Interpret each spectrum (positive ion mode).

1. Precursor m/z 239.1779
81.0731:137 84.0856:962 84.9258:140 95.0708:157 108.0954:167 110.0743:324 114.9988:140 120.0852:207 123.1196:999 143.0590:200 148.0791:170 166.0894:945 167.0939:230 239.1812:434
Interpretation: Formula: undetermined. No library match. tR 2.2 min.

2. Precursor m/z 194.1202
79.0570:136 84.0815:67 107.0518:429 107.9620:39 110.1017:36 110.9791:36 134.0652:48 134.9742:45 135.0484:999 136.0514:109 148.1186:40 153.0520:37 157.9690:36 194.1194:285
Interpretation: Tentative formulas, best first: C8H20NO2S+ 0.40. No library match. tR 2.2 min.

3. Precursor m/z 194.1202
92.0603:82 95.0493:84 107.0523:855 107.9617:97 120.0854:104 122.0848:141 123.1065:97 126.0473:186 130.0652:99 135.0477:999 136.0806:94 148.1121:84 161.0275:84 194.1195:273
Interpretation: Neutral losses: C3H9N to 135.0477. Tentative formulas, best first: C8H20NO2S+ 0.39. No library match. tR 2.2 min.

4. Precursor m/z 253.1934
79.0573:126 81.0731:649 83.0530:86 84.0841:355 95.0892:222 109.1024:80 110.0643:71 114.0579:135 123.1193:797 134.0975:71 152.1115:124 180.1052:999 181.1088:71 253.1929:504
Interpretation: Formula: undetermined. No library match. tR 2.2 min.

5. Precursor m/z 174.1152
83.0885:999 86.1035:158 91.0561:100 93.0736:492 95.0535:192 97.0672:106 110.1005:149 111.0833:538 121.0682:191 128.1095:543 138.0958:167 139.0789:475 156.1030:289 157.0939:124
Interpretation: Neutral losses: H2O + NH3 to 139.0789, CH2O2 to 128.1095, CH2O2 + H2O to 110.1005. Formula: undetermined. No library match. tR 2.2 min.

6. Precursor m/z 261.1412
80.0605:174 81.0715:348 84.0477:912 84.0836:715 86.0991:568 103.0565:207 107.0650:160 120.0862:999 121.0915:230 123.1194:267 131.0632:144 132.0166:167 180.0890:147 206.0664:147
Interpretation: Formula: undetermined. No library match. tR 2.2 min.

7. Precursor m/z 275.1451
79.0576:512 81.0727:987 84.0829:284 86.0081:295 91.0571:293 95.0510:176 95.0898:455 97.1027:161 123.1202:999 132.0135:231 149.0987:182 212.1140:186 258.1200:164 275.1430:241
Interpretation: Neutral losses: NH3 to 258.1200. Formula: undetermined. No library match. tR 2.2 min.

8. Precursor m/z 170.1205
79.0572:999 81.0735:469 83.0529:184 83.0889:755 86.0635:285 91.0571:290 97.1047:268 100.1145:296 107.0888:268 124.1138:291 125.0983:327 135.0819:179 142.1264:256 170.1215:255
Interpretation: Neutral losses: CO to 142.1264, CH3NO to 125.0983, C3H9NO2 to 79.0572. Formula: undetermined. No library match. tR 2.3 min.

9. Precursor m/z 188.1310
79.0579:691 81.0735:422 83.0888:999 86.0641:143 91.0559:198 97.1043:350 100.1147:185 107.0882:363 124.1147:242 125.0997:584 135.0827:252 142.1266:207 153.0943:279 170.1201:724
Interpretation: Neutral losses: H2O to 170.1201, H2O + NH3 to 153.0943, CH2O2 to 142.1266, CH2O2 + H2O to 124.1147. Formula: undetermined. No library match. tR 2.3 min.

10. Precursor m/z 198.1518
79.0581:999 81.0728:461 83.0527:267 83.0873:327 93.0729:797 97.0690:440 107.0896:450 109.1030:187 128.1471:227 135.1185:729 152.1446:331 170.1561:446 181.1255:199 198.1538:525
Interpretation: Neutral losses: NH3 to 181.1255, CO to 170.1561, C3H9NO2 to 107.0896. Formula: undetermined. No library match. tR 2.3 min.

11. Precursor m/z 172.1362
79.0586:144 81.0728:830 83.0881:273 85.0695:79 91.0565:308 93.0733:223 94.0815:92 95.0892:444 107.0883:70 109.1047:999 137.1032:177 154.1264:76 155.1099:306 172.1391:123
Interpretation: Neutral losses: NH3 to 155.1099, C3H9NO2 to 81.0728. Formula: undetermined. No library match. tR 2.3 min.

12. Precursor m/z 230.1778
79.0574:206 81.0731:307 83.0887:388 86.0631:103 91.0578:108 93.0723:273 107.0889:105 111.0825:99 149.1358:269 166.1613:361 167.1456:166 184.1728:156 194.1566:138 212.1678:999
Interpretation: Neutral losses: H2O to 212.1678, 2 H2O to 194.1566, CH2O2 to 184.1728, CH2O2 + H2O to 166.1613. Formula: undetermined. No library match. tR 2.4 min.

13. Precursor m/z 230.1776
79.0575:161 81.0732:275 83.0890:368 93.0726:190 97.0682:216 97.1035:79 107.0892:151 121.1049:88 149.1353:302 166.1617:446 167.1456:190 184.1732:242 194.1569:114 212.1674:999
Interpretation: Neutral losses: H2O to 212.1674, 2 H2O to 194.1569, CH2O2 to 184.1732, CH2O2 + H2O to 166.1617. Formula: undetermined. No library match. tR 2.4 min.

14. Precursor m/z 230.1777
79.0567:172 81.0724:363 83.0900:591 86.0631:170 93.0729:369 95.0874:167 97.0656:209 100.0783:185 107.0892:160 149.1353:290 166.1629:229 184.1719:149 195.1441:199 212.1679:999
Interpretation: Neutral losses: H2O to 212.1679, CH2O2 to 184.1719, CH2O2 + H2O to 166.1629. Formula: undetermined. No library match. tR 2.4 min.

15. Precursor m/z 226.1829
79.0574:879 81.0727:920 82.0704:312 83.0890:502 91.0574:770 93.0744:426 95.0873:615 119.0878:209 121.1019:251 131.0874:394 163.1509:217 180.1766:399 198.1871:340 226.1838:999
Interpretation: Neutral losses: CO to 198.1871, CH2O2 to 180.1766. Formula: undetermined. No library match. tR 2.4 min.

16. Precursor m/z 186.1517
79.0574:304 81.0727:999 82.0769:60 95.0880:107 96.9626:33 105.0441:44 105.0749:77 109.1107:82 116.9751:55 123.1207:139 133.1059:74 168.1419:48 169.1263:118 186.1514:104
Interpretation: Neutral losses: NH3 to 169.1263, C3H9NO2 to 95.0880. Formula: undetermined. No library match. tR 2.4 min.

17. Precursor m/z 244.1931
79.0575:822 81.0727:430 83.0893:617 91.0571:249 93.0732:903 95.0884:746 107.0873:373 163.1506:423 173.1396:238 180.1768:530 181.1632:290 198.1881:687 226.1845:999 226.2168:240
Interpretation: Best ion formula, uncertain: C13H26NO3+. A better scan would help confirm this. Some main peaks are unassigned, so the spectrum may be mixed. tR 2.5 min.

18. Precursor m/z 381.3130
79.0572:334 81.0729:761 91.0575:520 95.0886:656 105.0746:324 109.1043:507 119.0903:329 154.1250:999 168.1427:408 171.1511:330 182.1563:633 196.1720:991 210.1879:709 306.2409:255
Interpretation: Best ion formula, uncertain: C22H41N2O3+. A better scan would help confirm this. Some main peaks are unassigned, so the spectrum may be mixed. tR 2.5 min.

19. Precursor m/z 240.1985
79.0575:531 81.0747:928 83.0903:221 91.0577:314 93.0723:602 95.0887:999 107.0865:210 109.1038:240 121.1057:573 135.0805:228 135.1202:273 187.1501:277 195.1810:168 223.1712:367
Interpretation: Neutral losses: NH3 to 223.1712. Formula: undetermined. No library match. tR 2.5 min.

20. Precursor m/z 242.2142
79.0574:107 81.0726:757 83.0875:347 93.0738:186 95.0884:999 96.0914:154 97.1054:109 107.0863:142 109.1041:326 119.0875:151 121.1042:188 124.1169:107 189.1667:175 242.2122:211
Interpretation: Ion formula C14H28NO2+; adduct and structure open. Some main peaks are unassigned, so the spectrum may be mixed. tR 2.5 min.

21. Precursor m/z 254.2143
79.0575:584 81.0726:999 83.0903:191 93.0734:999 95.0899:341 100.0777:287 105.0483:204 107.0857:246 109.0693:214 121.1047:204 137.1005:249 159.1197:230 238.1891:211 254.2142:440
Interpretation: Formula: undetermined. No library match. tR 2.5 min.

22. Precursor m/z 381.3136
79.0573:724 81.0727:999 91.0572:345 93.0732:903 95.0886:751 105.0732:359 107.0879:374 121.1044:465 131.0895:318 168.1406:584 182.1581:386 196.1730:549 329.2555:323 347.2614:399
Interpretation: Best ion formula, uncertain: C22H41N2O3+. Some main peaks are unassigned, so the spectrum may be mixed. tR 2.5 min.

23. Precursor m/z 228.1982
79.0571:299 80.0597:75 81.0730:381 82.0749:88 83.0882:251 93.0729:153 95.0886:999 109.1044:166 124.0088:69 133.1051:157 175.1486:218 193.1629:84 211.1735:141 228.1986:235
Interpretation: Neutral losses: NH3 to 211.1735. Formula: undetermined. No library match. tR 2.5 min.

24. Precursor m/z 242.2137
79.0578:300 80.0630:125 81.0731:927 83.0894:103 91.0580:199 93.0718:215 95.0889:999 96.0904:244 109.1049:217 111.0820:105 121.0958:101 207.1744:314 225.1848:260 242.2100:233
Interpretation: Ion formula C14H28NO2+; adduct and structure open. Some main peaks are unassigned, so the spectrum may be mixed. tR 2.6 min.

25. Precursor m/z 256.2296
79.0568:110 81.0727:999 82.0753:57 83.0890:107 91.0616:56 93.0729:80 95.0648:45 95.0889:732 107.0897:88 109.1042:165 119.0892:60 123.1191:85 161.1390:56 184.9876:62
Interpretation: Best ion formula, uncertain: C15H30NO2+. A better scan would help confirm this. Some main peaks are unassigned, so the spectrum may be mixed. tR 2.6 min.

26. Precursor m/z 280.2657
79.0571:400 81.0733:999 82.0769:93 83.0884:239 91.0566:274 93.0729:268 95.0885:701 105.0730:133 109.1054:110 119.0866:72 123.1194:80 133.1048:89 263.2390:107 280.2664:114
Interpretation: Best ion formula, uncertain: C18H34NO+. A better scan would help confirm this. Some main peaks are unassigned, so the spectrum may be mixed. tR 2.7 min.

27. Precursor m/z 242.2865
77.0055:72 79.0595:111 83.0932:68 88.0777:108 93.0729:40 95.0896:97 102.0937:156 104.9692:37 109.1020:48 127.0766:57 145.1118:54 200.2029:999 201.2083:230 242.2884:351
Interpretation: Best ion formula, uncertain: C16H36N+. A better scan would help confirm this. Some main peaks are unassigned, so the spectrum may be mixed. tR 2.7 min.

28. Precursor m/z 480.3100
79.0581:70 81.0736:165 83.0887:181 86.0996:735 93.0723:89 95.0878:123 98.9868:299 104.1101:420 125.0029:586 184.0756:571[C12H10NO+] 308.2983:185 339.2920:999[C21H39O3+] 340.2931:185 480.3125:205[C23H47NO7P+ (precursor)]
Interpretation: Ion formula C23H47NO7P+; adduct and structure open. Likely class: Glycerophospholipids. A better scan would help confirm this. tR 2.8 min.

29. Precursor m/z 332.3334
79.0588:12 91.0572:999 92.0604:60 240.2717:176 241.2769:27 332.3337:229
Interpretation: Best ion formula, uncertain: C23H42N+. A better scan would help confirm this. Some main peaks are unassigned, so the spectrum may be mixed. tR 2.8 min.

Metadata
Source: Mus musculus
Acquired on: maXis
This injection: material: ear tissue
Data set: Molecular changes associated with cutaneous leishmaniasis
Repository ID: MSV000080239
